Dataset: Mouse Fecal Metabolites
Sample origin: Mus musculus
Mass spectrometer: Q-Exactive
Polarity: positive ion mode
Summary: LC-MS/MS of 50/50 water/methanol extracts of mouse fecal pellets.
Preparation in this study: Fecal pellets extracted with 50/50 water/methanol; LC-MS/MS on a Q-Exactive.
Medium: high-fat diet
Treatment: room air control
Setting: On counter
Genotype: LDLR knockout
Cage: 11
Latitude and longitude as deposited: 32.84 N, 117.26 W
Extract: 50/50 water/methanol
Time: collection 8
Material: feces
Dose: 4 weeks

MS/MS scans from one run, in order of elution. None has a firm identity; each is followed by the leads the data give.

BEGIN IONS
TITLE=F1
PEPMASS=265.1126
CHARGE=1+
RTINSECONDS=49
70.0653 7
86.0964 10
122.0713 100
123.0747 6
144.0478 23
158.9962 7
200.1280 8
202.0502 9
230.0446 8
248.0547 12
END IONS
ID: Best ion formula, uncertain: C12H17N4OS+. This scan alone may not settle the call.

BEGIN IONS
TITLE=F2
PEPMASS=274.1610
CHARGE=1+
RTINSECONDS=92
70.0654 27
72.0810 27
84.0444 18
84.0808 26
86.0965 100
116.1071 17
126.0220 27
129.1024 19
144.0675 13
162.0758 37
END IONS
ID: By mass alone: 86.0965 C5H12N+, 84.0808 C5H10N+, 72.0810 C4H10N+, 70.0654 C4H8N+. Possible markers: 86.0965 (leucine or isoleucine immonium), 84.0808 (lysine or pipecolate immonium), 70.0654 (proline immonium).

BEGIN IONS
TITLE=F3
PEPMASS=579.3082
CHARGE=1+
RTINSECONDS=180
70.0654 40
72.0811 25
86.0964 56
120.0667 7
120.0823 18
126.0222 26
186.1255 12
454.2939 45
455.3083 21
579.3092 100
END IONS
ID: By mass alone: 86.0964 C5H12N+, 72.0811 C4H10N+, 70.0654 C4H8N+. Possible markers: 86.0964 (leucine or isoleucine immonium), 70.0654 (proline immonium).

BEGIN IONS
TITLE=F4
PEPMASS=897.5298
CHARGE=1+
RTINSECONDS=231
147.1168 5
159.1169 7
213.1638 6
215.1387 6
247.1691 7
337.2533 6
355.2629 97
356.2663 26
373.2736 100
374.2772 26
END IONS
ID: By mass alone: 159.1169 C12H15+, 147.1168 C11H15+.

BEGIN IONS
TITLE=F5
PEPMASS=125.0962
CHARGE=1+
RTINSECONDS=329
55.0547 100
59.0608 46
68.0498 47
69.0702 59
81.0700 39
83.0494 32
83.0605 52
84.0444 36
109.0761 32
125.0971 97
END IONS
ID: Mass differences fit C3H6 to 83.0494. By mass alone: 83.0605 C4H7N2+, 69.0702 C5H9+, 68.0498 C4H6N+, 59.0608 C2H7N2+, 55.0547 C4H7+.
